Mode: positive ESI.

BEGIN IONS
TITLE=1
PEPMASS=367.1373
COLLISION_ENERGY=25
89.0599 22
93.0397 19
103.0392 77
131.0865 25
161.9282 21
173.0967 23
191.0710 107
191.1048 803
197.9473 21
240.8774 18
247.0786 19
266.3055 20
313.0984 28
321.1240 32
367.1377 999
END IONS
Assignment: Ion C16H24NaO8+, likely [M+Na]+ of C16H24O8; structure open. A better scan would help confirm this.
Peak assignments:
367.1377: precursor
191.1048: C10H16NaO2+ (loss of C6H8O6)
191.0710: C11H11O3+ (loss of C5H13NaO5)
103.0392: C4H7O3+

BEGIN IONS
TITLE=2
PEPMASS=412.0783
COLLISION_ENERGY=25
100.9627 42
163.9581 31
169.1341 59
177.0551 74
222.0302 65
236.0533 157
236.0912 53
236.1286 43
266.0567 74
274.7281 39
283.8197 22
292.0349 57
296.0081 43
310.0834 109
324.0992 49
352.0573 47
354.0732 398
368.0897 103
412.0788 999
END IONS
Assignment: Mass differences fit CO2 to 368.0897, C2H4O2 to 352.0573. Low-mass fragments fit 169.1341 C9H17N2O+.

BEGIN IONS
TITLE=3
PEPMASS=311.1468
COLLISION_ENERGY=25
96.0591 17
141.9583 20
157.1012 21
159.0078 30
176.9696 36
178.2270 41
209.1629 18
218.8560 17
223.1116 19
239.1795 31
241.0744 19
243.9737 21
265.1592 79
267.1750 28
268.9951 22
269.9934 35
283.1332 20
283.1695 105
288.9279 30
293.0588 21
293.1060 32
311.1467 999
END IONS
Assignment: Low-mass fragments fit 157.1012 C12H13+.

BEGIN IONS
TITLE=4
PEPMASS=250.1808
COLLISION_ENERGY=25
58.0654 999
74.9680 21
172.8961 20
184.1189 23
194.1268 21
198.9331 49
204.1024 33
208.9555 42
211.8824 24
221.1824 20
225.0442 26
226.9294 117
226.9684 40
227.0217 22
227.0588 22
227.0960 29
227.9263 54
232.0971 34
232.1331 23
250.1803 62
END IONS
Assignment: [M+H]+ of C15H23NO2, probably N,O-Desmethyltramadol, CN(C)CC1CCCCC1(O)c1cccc(O)c1.
Chance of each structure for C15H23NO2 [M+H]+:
N,O-Desmethyltramadol, CN(C)CC1CCCCC1(O)c1cccc(O)c1 70%
not listed 30%
Peak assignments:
250.1803: precursor
58.0654: C3H8N+ dimethyliminium

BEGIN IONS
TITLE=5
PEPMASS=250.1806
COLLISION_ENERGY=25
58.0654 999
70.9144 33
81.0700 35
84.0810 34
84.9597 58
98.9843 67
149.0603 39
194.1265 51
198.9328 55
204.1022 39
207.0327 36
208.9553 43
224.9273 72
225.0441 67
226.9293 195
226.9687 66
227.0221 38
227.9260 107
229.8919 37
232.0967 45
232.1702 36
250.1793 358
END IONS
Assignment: Tentatively N,O-Desmethyltramadol, CN(C)CC1CCCCC1(O)c1cccc(O)c1 (C15H23NO2, [M+H]+).
Chance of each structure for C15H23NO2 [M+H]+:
N,O-Desmethyltramadol, CN(C)CC1CCCCC1(O)c1cccc(O)c1 69%
not listed 31%
Peak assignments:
250.1793: precursor
58.0654: C3H8N+ (loss of C12H16O2)

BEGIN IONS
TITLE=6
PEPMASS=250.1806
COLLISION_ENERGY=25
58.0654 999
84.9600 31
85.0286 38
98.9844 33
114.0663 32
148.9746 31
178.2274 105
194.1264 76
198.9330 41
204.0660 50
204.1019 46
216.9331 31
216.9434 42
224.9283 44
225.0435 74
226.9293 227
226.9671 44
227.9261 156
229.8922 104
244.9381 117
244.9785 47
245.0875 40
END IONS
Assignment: Tentatively N,O-Desmethyltramadol, CN(C)CC1CCCCC1(O)c1cccc(O)c1 (C15H23NO2, [M+H]+).
Chance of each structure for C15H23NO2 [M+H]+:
N,O-Desmethyltramadol, CN(C)CC1CCCCC1(O)c1cccc(O)c1 65%
not listed 35%
Peak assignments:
58.0654: C3H8N+ (loss of C12H16O2)

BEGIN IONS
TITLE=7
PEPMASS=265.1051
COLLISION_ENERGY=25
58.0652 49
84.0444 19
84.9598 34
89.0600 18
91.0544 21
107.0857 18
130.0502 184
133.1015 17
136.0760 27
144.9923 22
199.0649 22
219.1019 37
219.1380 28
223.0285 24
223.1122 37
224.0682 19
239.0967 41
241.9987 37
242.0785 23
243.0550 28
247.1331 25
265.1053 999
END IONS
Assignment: Low-mass fragments fit 136.0760 C8H10NO+, 133.1015 C10H13+, 130.0502 C5H8NO3+, 107.0857 C8H11+, 91.0544 C7H7+, 89.0600 C4H9O2+, 84.0444 C4H6NO+, 58.0652 C3H8N+.

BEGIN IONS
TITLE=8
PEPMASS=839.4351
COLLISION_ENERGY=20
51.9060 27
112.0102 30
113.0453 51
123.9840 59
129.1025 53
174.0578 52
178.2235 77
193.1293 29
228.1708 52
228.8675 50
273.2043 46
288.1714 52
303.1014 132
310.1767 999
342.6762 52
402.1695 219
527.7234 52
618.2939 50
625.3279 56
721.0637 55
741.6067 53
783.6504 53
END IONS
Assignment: Tentative composition C38H63N8O11S+. A better scan would help confirm this.
Peak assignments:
625.3279: C30H49N4O8S+
310.1767: C15H24N3O4+
288.1714: C16H22N3O2+
273.2043: C11H25N6O2+
228.1708: C11H22N3O2+
174.0578: C7H12NO2S+
129.1025: C6H13N2O+

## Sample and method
Study organism: Homo sapiens
Dataset: Recurrent unidentified spectra of human urine (consensus spectra)
